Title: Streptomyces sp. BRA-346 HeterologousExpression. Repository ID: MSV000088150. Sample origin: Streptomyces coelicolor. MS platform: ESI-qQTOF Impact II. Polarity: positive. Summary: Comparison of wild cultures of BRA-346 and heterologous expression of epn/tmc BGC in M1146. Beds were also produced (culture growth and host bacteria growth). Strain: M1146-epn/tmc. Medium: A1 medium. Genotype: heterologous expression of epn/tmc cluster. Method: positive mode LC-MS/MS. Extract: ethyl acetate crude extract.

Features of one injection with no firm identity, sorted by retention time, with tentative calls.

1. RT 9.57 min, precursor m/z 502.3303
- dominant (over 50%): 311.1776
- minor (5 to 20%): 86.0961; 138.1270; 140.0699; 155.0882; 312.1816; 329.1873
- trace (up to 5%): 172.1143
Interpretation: Candidate ion formulas, none certain: C25H48N3O5S+, score 0.17. Low-mass fragments fit 86.0961 C5H12N+.

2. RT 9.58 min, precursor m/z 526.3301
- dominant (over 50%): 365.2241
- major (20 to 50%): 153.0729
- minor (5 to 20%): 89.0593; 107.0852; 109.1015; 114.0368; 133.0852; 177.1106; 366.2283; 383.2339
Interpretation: Low-mass fragments fit 109.1015 C8H13+, 89.0593 C4H9O2+.

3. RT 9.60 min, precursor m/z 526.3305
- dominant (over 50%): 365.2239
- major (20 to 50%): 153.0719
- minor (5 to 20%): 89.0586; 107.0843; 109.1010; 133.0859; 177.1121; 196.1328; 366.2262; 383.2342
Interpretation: Low-mass fragments fit 89.0586 C4H9O2+.

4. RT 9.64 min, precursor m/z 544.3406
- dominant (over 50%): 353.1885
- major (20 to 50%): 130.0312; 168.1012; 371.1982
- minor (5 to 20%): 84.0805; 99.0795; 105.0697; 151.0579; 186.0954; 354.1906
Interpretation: Low-mass fragments fit 105.0697 C8H9+, 84.0805 C5H10N+.

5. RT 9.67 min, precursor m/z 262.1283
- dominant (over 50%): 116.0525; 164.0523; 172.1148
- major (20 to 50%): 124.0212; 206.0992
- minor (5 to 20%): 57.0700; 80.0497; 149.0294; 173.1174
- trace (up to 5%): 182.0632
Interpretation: Likely formula C12H23NOS2 ([M+H]+, ion C12H24NOS2+). A better scan would help confirm this.
Ranked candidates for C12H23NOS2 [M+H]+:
11% CCCCN(CCCC)C(=S)SCC(C)=O (in silico)
89% something else
Peak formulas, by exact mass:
57.0700 C4H9+
80.0497 C5H6N+
116.0525 C5H10NS+
124.0212 C6H6NS+
172.1148 C9H18NS+ (loss of C3H6OS)

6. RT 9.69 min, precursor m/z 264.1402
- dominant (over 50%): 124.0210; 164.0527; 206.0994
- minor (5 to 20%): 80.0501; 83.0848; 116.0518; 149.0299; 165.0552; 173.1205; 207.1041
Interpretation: Best ion formula, uncertain: C15H22NOS+.
Peak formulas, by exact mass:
80.0501 C5H6N+
83.0848 C6H11+
116.0518 C5H10NS+
124.0210 C6H6NS+
164.0527 C9H10NS+
206.0994 C12H16NS+ (loss of C3H6O)

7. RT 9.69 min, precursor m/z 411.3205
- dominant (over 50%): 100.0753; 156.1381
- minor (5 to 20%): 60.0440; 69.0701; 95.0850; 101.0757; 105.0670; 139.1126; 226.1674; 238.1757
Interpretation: Best ion formula, uncertain: C23H43N2O4+.
Peak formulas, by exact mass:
60.0440 C2H6NO+
69.0701 C5H9+
95.0850 C7H11+
100.0753 C5H10NO+
105.0670 C3H9N2O2+
139.1126 C9H15O+
156.1381 C9H18NO+

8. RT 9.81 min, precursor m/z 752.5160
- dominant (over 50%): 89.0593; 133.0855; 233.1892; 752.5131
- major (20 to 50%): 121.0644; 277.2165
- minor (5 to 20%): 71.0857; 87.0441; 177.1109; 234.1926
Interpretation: Tentatively CC(C)(C)CC(C)(C)c1ccc(OCCOCCOCCOCCOCCOCCOCCOCCOCCOCCOCCOCCO)cc1 (C38H70O13, [M+NH4]+).
Ranked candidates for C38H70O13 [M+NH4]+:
57% CC(C)(C)CC(C)(C)c1ccc(OCCOCCOCCOCCOCCOCCOCCOCCOCCOCCOCCOCCO)cc1
8% CCCCCCCCc1ccc(OCCOCCOCCOCCOCCOCCOCCOCCOCCOCCOCCOCCO)cc1
35% something else
Peak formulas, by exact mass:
71.0857 C5H11+
87.0441 C4H7O2+
89.0593 C4H9O2+
121.0644 C8H9O+
133.0855 C6H13O3+
177.1109 C8H17O4+
233.1892 C16H25O+
277.2165 C18H29O2+
752.5131 precursor

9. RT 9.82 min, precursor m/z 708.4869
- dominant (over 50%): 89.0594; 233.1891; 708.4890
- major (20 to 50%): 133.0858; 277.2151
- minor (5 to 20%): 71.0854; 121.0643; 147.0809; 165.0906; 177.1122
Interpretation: Tentatively Octoxynol-11, CC(C)(C)CC(C)(C)c1ccc(OCCOCCOCCOCCOCCOCCOCCOCCOCCOCCOCCO)cc1 (C36H66O12, [M+NH4]+).
Ranked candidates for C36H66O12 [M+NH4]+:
56% Octoxynol-11, CC(C)(C)CC(C)(C)c1ccc(OCCOCCOCCOCCOCCOCCOCCOCCOCCOCCOCCO)cc1
8% CCCCCCCCc1ccc(OCCOCCOCCOCCOCCOCCOCCOCCOCCOCCOCCO)cc1
36% something else
Peak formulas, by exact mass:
71.0854 C5H11+
89.0594 C4H9O2+
121.0643 C8H9O+
133.0858 C6H13O3+
147.0809 C10H11O+
165.0906 C10H13O2+
177.1122 C8H17O4+
233.1891 C16H25O+
277.2151 C18H29O2+
708.4890 precursor

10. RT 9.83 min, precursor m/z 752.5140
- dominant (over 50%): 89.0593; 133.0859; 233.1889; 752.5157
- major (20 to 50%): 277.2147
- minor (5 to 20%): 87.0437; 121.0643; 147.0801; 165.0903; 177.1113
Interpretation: Tentatively CC(C)(C)CC(C)(C)c1ccc(OCCOCCOCCOCCOCCOCCOCCOCCOCCOCCOCCOCCO)cc1 (C38H70O13, [M+NH4]+).
Ranked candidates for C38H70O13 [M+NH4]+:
57% CC(C)(C)CC(C)(C)c1ccc(OCCOCCOCCOCCOCCOCCOCCOCCOCCOCCOCCOCCO)cc1
8% CCCCCCCCc1ccc(OCCOCCOCCOCCOCCOCCOCCOCCOCCOCCOCCOCCO)cc1
35% something else
Peak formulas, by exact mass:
87.0437 C4H7O2+
89.0593 C4H9O2+
121.0643 C8H9O+
133.0859 C6H13O3+
147.0801 C10H11O+
165.0903 C10H13O2+
177.1113 C8H17O4+
233.1889 C16H25O+
277.2147 C18H29O2+
752.5157 precursor

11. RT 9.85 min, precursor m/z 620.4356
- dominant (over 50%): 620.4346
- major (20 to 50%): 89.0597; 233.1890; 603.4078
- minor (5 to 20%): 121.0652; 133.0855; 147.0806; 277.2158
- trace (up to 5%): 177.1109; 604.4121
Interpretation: Tentatively Igepal CA, CC(C)(C)CC(C)(C)c1ccc(OCCOCCOCCOCCOCCOCCOCCOCCOCCO)cc1 (C32H58O10, [M+NH4]+).
Ranked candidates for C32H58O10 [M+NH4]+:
57% Igepal CA, CC(C)(C)CC(C)(C)c1ccc(OCCOCCOCCOCCOCCOCCOCCOCCOCCO)cc1
13% CCCCCCCCc1ccc(OCCOCCOCCOCCOCCOCCOCCOCCOCCO)cc1
30% something else
Peak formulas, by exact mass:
89.0597 C4H9O2+
121.0652 C8H9O+
133.0855 C6H13O3+
147.0806 C10H11O+
177.1109 C8H17O4+
233.1890 C16H25O+
277.2158 C18H29O2+
603.4078 C32H59O10+ (loss of NH3)
620.4346 precursor

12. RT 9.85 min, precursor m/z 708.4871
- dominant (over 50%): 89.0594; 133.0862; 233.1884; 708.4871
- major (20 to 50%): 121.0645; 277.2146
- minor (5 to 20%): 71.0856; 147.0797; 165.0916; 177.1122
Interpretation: [M+NH4]+ of C36H66O12, probably Octoxynol-11, CC(C)(C)CC(C)(C)c1ccc(OCCOCCOCCOCCOCCOCCOCCOCCOCCOCCOCCO)cc1. Likely class: Benzene and substituted derivatives.
Ranked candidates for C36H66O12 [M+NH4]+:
74% Octoxynol-11, CC(C)(C)CC(C)(C)c1ccc(OCCOCCOCCOCCOCCOCCOCCOCCOCCOCCOCCO)cc1
3% CCCCCCCCc1ccc(OCCOCCOCCOCCOCCOCCOCCOCCOCCOCCOCCO)cc1
23% something else
Peak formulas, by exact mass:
71.0856 C5H11+ from *CC(C)(C)C
89.0594 C4H9O2+ from *CCOCCO
121.0645 C8H9O+
133.0862 C6H13O3+ from *CCOCCOCCO
147.0797 C10H11O+
165.0916 C10H13O2+
177.1122 C8H17O4+ from *CCOCCOCCOCCO
233.1884 C16H25O+ from *CCOc1ccc(C(C)(C)CC(C)(C)C)cc1
277.2146 C18H29O2+ from *CCOCCOc1ccc(C(C)(C)CC(C)(C)C)cc1
708.4871 precursor

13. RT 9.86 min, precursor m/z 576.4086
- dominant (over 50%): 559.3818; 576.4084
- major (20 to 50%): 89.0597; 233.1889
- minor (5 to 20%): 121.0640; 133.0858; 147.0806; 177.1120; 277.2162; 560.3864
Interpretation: [M+NH4]+ of C30H54O9, probably Anapoe-X-114, CC(C)(C)CC(C)(C)c1ccc(OCCOCCOCCOCCOCCOCCOCCOCCO)cc1. Likely class: Benzene and substituted derivatives.
Ranked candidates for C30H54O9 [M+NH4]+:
74% Anapoe-X-114, CC(C)(C)CC(C)(C)c1ccc(OCCOCCOCCOCCOCCOCCOCCOCCO)cc1
4% CCCCCCCCc1ccc(OCCOCCOCCOCCOCCOCCOCCOCCO)cc1
22% something else
Peak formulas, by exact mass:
89.0597 C4H9O2+ from *CCOCCO
121.0640 C8H9O+
133.0858 C6H13O3+ from *CCOCCOCCO
147.0806 C10H11O+
177.1120 C8H17O4+ from *CCOCCOCCOCCO
233.1889 C16H25O+ from *CCOc1ccc(C(C)(C)CC(C)(C)C)cc1
277.2162 C18H29O2+ from *CCOCCOc1ccc(C(C)(C)CC(C)(C)C)cc1
559.3818 C30H55O9+ (loss of NH3)
576.4084 precursor

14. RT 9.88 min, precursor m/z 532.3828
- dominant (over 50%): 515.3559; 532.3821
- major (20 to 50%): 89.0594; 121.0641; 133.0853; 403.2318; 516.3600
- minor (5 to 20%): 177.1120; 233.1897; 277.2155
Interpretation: [M+NH4]+ of C28H50O8, probably CC(C)(C)CC(C)(C)c1ccc(OCCOCCOCCOCCOCCOCCOCCO)cc1. Likely class: Benzene and substituted derivatives.
Ranked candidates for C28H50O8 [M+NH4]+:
76% CC(C)(C)CC(C)(C)c1ccc(OCCOCCOCCOCCOCCOCCOCCO)cc1
4% CCCCCC(C)(C)c1ccc(OCCOCCOCCOCCOCCOCCOCCO)cc1
20% something else
Peak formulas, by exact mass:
121.0641 C8H9O+
233.1897 C16H25O+ from *CCOc1ccc(C(C)(C)CC(C)(C)C)cc1
277.2155 C18H29O2+ from *CCOCCOc1ccc(C(C)(C)CC(C)(C)C)cc1
403.2318 C20H35O8+ from *c1ccc(OCCOCCOCCOCCOCCOCCOCCO)cc1
515.3559 C28H51O8+ (loss of NH3)
532.3821 precursor

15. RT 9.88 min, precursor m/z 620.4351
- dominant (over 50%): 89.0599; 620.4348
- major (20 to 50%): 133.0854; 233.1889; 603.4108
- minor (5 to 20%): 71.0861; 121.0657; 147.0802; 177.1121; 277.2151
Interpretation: Tentatively Igepal CA, CC(C)(C)CC(C)(C)c1ccc(OCCOCCOCCOCCOCCOCCOCCOCCOCCO)cc1 (C32H58O10, [M+NH4]+). Likely class: Benzene and substituted derivatives.
Ranked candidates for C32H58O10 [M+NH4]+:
56% Igepal CA, CC(C)(C)CC(C)(C)c1ccc(OCCOCCOCCOCCOCCOCCOCCOCCOCCO)cc1
13% CCCCCCCCc1ccc(OCCOCCOCCOCCOCCOCCOCCOCCOCCO)cc1
31% something else
Peak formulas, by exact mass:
71.0861 C5H11+
89.0599 C4H9O2+
121.0657 C8H9O+
133.0854 C6H13O3+
147.0802 C10H11O+
177.1121 C8H17O4+
233.1889 C16H25O+
277.2151 C18H29O2+
603.4108 C32H59O10+ (loss of NH3)
620.4348 precursor

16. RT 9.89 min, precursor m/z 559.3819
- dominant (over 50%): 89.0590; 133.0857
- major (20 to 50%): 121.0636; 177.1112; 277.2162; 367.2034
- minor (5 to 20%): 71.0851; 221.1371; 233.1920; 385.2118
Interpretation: Tentatively Anapoe-X-114, CC(C)(C)CC(C)(C)c1ccc(OCCOCCOCCOCCOCCOCCOCCOCCO)cc1 or a related isomer (C30H54O9, [M+H]+). Likely class: Benzene and substituted derivatives.
Ranked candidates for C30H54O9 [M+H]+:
41% Anapoe-X-114, CC(C)(C)CC(C)(C)c1ccc(OCCOCCOCCOCCOCCOCCOCCOCCO)cc1
59% something else
Peak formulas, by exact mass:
71.0851 C5H11+
89.0590 C4H9O2+
121.0636 C8H9O+
133.0857 C6H13O3+
177.1112 C8H17O4+
221.1371 C10H21O5+
277.2162 C18H29O2+

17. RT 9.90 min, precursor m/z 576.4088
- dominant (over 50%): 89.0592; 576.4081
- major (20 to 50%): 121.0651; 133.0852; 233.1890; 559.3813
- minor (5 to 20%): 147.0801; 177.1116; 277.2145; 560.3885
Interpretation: Tentatively Anapoe-X-114, CC(C)(C)CC(C)(C)c1ccc(OCCOCCOCCOCCOCCOCCOCCOCCO)cc1 (C30H54O9, [M+NH4]+).
Ranked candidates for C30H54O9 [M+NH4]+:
51% Anapoe-X-114, CC(C)(C)CC(C)(C)c1ccc(OCCOCCOCCOCCOCCOCCOCCOCCO)cc1
11% CCCCCCCCc1ccc(OCCOCCOCCOCCOCCOCCOCCOCCO)cc1
38% something else
Peak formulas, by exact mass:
89.0592 C4H9O2+
121.0651 C8H9O+
133.0852 C6H13O3+
147.0801 C10H11O+
177.1116 C8H17O4+
233.1890 C16H25O+
277.2145 C18H29O2+
559.3813 C30H55O9+ (loss of NH3)
576.4081 precursor

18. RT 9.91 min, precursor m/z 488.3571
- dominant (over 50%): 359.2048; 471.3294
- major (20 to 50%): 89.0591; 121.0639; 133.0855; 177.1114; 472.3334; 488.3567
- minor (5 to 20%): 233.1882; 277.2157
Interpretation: [M+NH4]+ of C26H46O7, probably CC(C)(C)CC(C)(C)c1ccc(OCCOCCOCCOCCOCCOCCO)cc1.
Ranked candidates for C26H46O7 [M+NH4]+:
76% CC(C)(C)CC(C)(C)c1ccc(OCCOCCOCCOCCOCCOCCO)cc1
24% something else
Peak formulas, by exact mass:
121.0639 C8H9O+
233.1882 C16H25O+ from *CCOc1ccc(C(C)(C)CC(C)(C)C)cc1
359.2048 C18H31O7+ from *c1ccc(OCCOCCOCCOCCOCCOCCO)cc1
471.3294 C26H47O7+ (loss of NH3)
488.3567 precursor

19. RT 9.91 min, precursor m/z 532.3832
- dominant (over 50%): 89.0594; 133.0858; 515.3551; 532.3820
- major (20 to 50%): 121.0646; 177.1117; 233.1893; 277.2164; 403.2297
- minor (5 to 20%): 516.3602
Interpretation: [M+NH4]+ of C28H50O8, probably CC(C)(C)CC(C)(C)c1ccc(OCCOCCOCCOCCOCCOCCOCCO)cc1. Likely class: Benzene and substituted derivatives.
Ranked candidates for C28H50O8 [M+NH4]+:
77% CC(C)(C)CC(C)(C)c1ccc(OCCOCCOCCOCCOCCOCCOCCO)cc1
23% something else
Peak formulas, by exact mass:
121.0646 C8H9O+
233.1893 C16H25O+ from *CCOc1ccc(C(C)(C)CC(C)(C)C)cc1
277.2164 C18H29O2+ from *CCOCCOc1ccc(C(C)(C)CC(C)(C)C)cc1
403.2297 C20H35O8+ from *c1ccc(OCCOCCOCCOCCOCCOCCOCCO)cc1
515.3551 C28H51O8+ (loss of NH3)
532.3820 precursor

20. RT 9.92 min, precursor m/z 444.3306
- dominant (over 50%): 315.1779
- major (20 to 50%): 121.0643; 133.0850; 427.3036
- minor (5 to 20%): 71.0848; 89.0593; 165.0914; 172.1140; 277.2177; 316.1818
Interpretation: Best ion formula, uncertain: C24H46NO6+.
Peak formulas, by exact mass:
71.0848 C5H11+
121.0643 C8H9O+
165.0914 C10H13O2+
315.1779 C16H27O6+
427.3036 C24H43O6+ (loss of NH3)

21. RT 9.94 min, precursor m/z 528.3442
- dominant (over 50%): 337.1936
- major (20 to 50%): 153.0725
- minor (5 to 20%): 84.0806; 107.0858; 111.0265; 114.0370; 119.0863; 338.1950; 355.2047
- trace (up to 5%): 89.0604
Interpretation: Low-mass fragments fit 119.0863 C9H11+, 107.0858 C8H11+, 84.0806 C5H10N+.

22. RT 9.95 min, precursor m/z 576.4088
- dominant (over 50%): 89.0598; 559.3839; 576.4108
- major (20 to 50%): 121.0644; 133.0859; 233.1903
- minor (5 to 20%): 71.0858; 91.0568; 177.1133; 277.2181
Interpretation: Tentatively Anapoe-X-114, CC(C)(C)CC(C)(C)c1ccc(OCCOCCOCCOCCOCCOCCOCCOCCO)cc1 (C30H54O9, [M+NH4]+).
Ranked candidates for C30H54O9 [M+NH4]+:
51% Anapoe-X-114, CC(C)(C)CC(C)(C)c1ccc(OCCOCCOCCOCCOCCOCCOCCOCCO)cc1
13% CCCCCCCCc1ccc(OCCOCCOCCOCCOCCOCCOCCOCCO)cc1
36% something else
Peak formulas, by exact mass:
71.0858 C5H11+
89.0598 C4H9O2+
121.0644 C8H9O+
133.0859 C6H13O3+
177.1133 C8H17O4+
233.1903 C16H25O+
277.2181 C18H29O2+
559.3839 C30H55O9+ (loss of NH3)
576.4108 precursor

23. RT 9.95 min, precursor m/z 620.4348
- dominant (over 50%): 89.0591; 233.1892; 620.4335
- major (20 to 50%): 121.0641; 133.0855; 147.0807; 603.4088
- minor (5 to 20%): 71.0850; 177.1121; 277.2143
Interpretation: Tentatively Igepal CA, CC(C)(C)CC(C)(C)c1ccc(OCCOCCOCCOCCOCCOCCOCCOCCOCCO)cc1 (C32H58O10, [M+NH4]+).
Ranked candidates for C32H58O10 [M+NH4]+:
53% Igepal CA, CC(C)(C)CC(C)(C)c1ccc(OCCOCCOCCOCCOCCOCCOCCOCCOCCO)cc1
13% CCCCCCCCc1ccc(OCCOCCOCCOCCOCCOCCOCCOCCOCCO)cc1
34% something else
Peak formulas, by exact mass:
71.0850 C5H11+
89.0591 C4H9O2+
121.0641 C8H9O+
133.0855 C6H13O3+
147.0807 C10H11O+
177.1121 C8H17O4+
233.1892 C16H25O+
277.2143 C18H29O2+
603.4088 C32H59O10+ (loss of NH3)
620.4335 precursor

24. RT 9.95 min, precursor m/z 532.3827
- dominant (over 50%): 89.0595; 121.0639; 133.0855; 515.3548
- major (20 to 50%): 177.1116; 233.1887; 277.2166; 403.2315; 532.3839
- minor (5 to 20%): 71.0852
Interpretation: [M+NH4]+ of C28H50O8, probably CC(C)(C)CC(C)(C)c1ccc(OCCOCCOCCOCCOCCOCCOCCO)cc1.
Ranked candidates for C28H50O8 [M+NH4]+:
74% CC(C)(C)CC(C)(C)c1ccc(OCCOCCOCCOCCOCCOCCOCCO)cc1
4% CCCCCC(C)(C)c1ccc(OCCOCCOCCOCCOCCOCCOCCO)cc1
22% something else
Peak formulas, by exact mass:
71.0852 C5H11+ from *CC(C)(C)C
121.0639 C8H9O+
233.1887 C16H25O+ from *CCOc1ccc(C(C)(C)CC(C)(C)C)cc1
277.2166 C18H29O2+ from *CCOCCOc1ccc(C(C)(C)CC(C)(C)C)cc1
403.2315 C20H35O8+ from *c1ccc(OCCOCCOCCOCCOCCOCCOCCO)cc1
515.3548 C28H51O8+ (loss of NH3)
532.3839 precursor

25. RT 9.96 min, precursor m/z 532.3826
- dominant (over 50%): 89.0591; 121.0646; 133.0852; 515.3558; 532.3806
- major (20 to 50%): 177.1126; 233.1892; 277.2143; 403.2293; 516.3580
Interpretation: [M+NH4]+ of C28H50O8, probably CC(C)(C)CC(C)(C)c1ccc(OCCOCCOCCOCCOCCOCCOCCO)cc1.
Ranked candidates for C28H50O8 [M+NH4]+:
74% CC(C)(C)CC(C)(C)c1ccc(OCCOCCOCCOCCOCCOCCOCCO)cc1
4% CCCCCC(C)(C)c1ccc(OCCOCCOCCOCCOCCOCCOCCO)cc1
22% something else
Peak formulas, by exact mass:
121.0646 C8H9O+
233.1892 C16H25O+ from *CCOc1ccc(C(C)(C)CC(C)(C)C)cc1
277.2143 C18H29O2+ from *CCOCCOc1ccc(C(C)(C)CC(C)(C)C)cc1
403.2293 C20H35O8+ from *c1ccc(OCCOCCOCCOCCOCCOCCOCCO)cc1
515.3558 C28H51O8+ (loss of NH3)
532.3806 precursor

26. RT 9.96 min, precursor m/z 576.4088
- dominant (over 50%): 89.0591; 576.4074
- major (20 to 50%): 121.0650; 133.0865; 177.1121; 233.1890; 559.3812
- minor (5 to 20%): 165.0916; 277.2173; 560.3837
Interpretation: [M+NH4]+ of C30H54O9, probably Anapoe-X-114, CC(C)(C)CC(C)(C)c1ccc(OCCOCCOCCOCCOCCOCCOCCOCCO)cc1. Likely class: Benzene and substituted derivatives.
Ranked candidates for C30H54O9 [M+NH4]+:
71% Anapoe-X-114, CC(C)(C)CC(C)(C)c1ccc(OCCOCCOCCOCCOCCOCCOCCOCCO)cc1
4% CCCCCCCCc1ccc(OCCOCCOCCOCCOCCOCCOCCOCCO)cc1
25% something else
Peak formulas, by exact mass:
89.0591 C4H9O2+ from *CCOCCO
121.0650 C8H9O+
133.0865 C6H13O3+ from *CCOCCOCCO
165.0916 C10H13O2+
177.1121 C8H17O4+ from *CCOCCOCCOCCO
233.1890 C16H25O+ from *CCOc1ccc(C(C)(C)CC(C)(C)C)cc1
277.2173 C18H29O2+ from *CCOCCOc1ccc(C(C)(C)CC(C)(C)C)cc1
559.3812 C30H55O9+ (loss of NH3)
576.4074 precursor

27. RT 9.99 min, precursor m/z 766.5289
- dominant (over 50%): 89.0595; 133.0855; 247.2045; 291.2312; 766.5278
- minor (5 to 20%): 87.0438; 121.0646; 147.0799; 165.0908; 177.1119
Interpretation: Tentatively CCCCCCCCCc1ccc(OCCOCCOCCOCCOCCOCCOCCOCCOCCOCCOCCOCCO)cc1 or a related isomer (C39H72O13, [M+NH4]+).
Ranked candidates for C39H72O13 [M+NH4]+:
33% CCCCCCCCCc1ccc(OCCOCCOCCOCCOCCOCCOCCOCCOCCOCCOCCOCCO)cc1
4% CCCCCCC(C)(C)c1ccc(OCCOCCOCCOCCOCCOCCOCCOCCOCCOCCOCCOCCO)cc1
63% something else
Peak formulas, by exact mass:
87.0438 C4H7O2+
89.0595 C4H9O2+
121.0646 C8H9O+
133.0855 C6H13O3+
147.0799 C10H11O+
165.0908 C10H13O2+
177.1119 C8H17O4+
247.2045 C17H27O+
291.2312 C19H31O2+
766.5278 precursor

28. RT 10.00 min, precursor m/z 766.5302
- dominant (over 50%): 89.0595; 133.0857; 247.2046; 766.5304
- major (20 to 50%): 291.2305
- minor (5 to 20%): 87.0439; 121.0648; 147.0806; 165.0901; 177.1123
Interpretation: Tentatively CCCCCCCCCc1ccc(OCCOCCOCCOCCOCCOCCOCCOCCOCCOCCOCCOCCO)cc1 or a related isomer (C39H72O13, [M+NH4]+).
Ranked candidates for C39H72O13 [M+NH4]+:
33% CCCCCCCCCc1ccc(OCCOCCOCCOCCOCCOCCOCCOCCOCCOCCOCCOCCO)cc1
4% CCCCCCC(C)(C)c1ccc(OCCOCCOCCOCCOCCOCCOCCOCCOCCOCCOCCOCCO)cc1
63% something else
Peak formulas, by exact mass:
87.0439 C4H7O2+
89.0595 C4H9O2+
121.0648 C8H9O+
133.0857 C6H13O3+
147.0806 C10H11O+
165.0901 C10H13O2+
177.1123 C8H17O4+
247.2046 C17H27O+
291.2305 C19H31O2+
766.5304 precursor

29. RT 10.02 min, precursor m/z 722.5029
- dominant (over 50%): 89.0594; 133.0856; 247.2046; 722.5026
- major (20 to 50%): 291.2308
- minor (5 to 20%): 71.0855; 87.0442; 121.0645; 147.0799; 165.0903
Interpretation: Tentatively CCCCCCCCCc1ccc(OCCOCCOCCOCCOCCOCCOCCOCCOCCOCCOCCO)cc1 or a related isomer (C37H68O12, [M+NH4]+). Likely class: Phenol ethers.
Ranked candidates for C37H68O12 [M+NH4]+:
37% CCCCCCCCCc1ccc(OCCOCCOCCOCCOCCOCCOCCOCCOCCOCCOCCO)cc1
11% CCCCCCC(C)(C)c1ccc(OCCOCCOCCOCCOCCOCCOCCOCCOCCOCCOCCO)cc1
6% CCC(C)CCC(CC)c1ccc(OCCOCCOCCOCCOCCOCCOCCOCCOCCOCCOCCO)cc1
46% something else
Peak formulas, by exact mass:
71.0855 C5H11+
87.0442 C4H7O2+
89.0594 C4H9O2+
121.0645 C8H9O+
133.0856 C6H13O3+
147.0799 C10H11O+
165.0903 C10H13O2+
247.2046 C17H27O+
291.2308 C19H31O2+
722.5026 precursor

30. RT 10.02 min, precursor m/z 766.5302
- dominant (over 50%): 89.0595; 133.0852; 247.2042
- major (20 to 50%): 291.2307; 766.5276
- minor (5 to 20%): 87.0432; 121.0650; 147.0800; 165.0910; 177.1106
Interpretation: Tentatively CCCCCCCCCc1ccc(OCCOCCOCCOCCOCCOCCOCCOCCOCCOCCOCCOCCO)cc1 or a related isomer (C39H72O13, [M+NH4]+).
Ranked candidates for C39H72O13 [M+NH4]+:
33% CCCCCCCCCc1ccc(OCCOCCOCCOCCOCCOCCOCCOCCOCCOCCOCCOCCO)cc1
4% CCCCCCC(C)(C)c1ccc(OCCOCCOCCOCCOCCOCCOCCOCCOCCOCCOCCOCCO)cc1
63% something else
Peak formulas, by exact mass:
87.0432 C4H7O2+
89.0595 C4H9O2+
121.0650 C8H9O+
133.0852 C6H13O3+
147.0800 C10H11O+
165.0910 C10H13O2+
177.1106 C8H17O4+
247.2042 C17H27O+
291.2307 C19H31O2+
766.5276 precursor

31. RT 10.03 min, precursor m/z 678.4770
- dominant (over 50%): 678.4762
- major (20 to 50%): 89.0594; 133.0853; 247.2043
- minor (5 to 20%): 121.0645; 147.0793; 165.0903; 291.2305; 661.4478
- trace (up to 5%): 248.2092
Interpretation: Tentatively CC(C)CCCCCCc1ccc(OCCOCCOCCOCCOCCOCCOCCOCCOCCOCCO)cc1 or a related isomer (C35H64O11, [M+NH4]+). Likely class: Phenol ethers.
Ranked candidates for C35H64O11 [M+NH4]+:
29% CCCCCCCCCc1ccc(OCCOCCOCCOCCOCCOCCOCCOCCOCCOCCO)cc1
14% CCCCCCC(C)(C)c1ccc(OCCOCCOCCOCCOCCOCCOCCOCCOCCOCCO)cc1
6% CC(C)C(C)CC(C)(C)c1ccc(OCCOCCOCCOCCOCCOCCOCCOCCOCCOCCO)cc1
3% CC(C)CCCCCCc1ccc(OCCOCCOCCOCCOCCOCCOCCOCCOCCOCCO)cc1
48% something else
Peak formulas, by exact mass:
89.0594 C4H9O2+
121.0645 C8H9O+
133.0853 C6H13O3+
147.0793 C10H11O+
165.0903 C10H13O2+
247.2043 C17H27O+
291.2305 C19H31O2+
661.4478 C35H65O11+ (loss of NH3)
678.4762 precursor

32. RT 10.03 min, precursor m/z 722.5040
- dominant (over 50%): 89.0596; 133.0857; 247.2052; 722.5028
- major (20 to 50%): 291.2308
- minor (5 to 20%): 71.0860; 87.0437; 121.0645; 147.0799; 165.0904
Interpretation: Tentatively CCCCCCCCCc1ccc(OCCOCCOCCOCCOCCOCCOCCOCCOCCOCCOCCO)cc1 or a related isomer (C37H68O12, [M+NH4]+). Likely class: Phenol ethers.
Ranked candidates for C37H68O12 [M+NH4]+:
37% CCCCCCCCCc1ccc(OCCOCCOCCOCCOCCOCCOCCOCCOCCOCCOCCO)cc1
11% CCCCCCC(C)(C)c1ccc(OCCOCCOCCOCCOCCOCCOCCOCCOCCOCCOCCO)cc1
6% CCC(C)CCC(CC)c1ccc(OCCOCCOCCOCCOCCOCCOCCOCCOCCOCCOCCO)cc1
46% something else
Peak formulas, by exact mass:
71.0860 C5H11+
87.0437 C4H7O2+
89.0596 C4H9O2+
121.0645 C8H9O+
133.0857 C6H13O3+
147.0799 C10H11O+
165.0904 C10H13O2+
247.2052 C17H27O+
291.2308 C19H31O2+
722.5028 precursor

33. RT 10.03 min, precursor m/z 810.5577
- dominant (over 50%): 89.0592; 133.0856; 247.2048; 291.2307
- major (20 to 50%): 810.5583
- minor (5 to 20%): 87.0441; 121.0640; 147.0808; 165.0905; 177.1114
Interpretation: Tentatively CCCCCCCCCc1ccc(OCCOCCOCCOCCOCCOCCOCCOCCOCCOCCOCCOCCOCCO)cc1 or a related isomer (C41H76O14, [M+NH4]+).
Ranked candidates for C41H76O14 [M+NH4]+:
38% CCCCCCCCCc1ccc(OCCOCCOCCOCCOCCOCCOCCOCCOCCOCCOCCOCCOCCO)cc1
6% CCC(C)CCC(CC)c1ccc(OCCOCCOCCOCCOCCOCCOCCOCCOCCOCCOCCOCCOCCO)cc1
5% CCCCCCC(C)(C)c1ccc(OCCOCCOCCOCCOCCOCCOCCOCCOCCOCCOCCOCCOCCO)cc1
4% CCCCCC(C)(CC)c1ccc(OCCOCCOCCOCCOCCOCCOCCOCCOCCOCCOCCOCCOCCO)cc1
47% something else
Peak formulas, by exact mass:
87.0441 C4H7O2+
89.0592 C4H9O2+
121.0640 C8H9O+
133.0856 C6H13O3+
147.0808 C10H11O+
165.0905 C10H13O2+
177.1114 C8H17O4+
247.2048 C17H27O+
291.2307 C19H31O2+
810.5583 precursor

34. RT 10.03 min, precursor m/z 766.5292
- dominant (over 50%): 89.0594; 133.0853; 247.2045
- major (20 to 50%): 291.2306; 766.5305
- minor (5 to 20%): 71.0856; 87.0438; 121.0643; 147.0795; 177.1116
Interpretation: Tentatively CCCCCCCCCc1ccc(OCCOCCOCCOCCOCCOCCOCCOCCOCCOCCOCCOCCO)cc1 or a related isomer (C39H72O13, [M+NH4]+).
Ranked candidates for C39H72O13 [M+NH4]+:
33% CCCCCCCCCc1ccc(OCCOCCOCCOCCOCCOCCOCCOCCOCCOCCOCCOCCO)cc1
4% CCCCCCC(C)(C)c1ccc(OCCOCCOCCOCCOCCOCCOCCOCCOCCOCCOCCOCCO)cc1
63% something else
Peak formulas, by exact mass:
71.0856 C5H11+
87.0438 C4H7O2+
89.0594 C4H9O2+
121.0643 C8H9O+
133.0853 C6H13O3+
147.0795 C10H11O+
177.1116 C8H17O4+
247.2045 C17H27O+
291.2306 C19H31O2+
766.5305 precursor
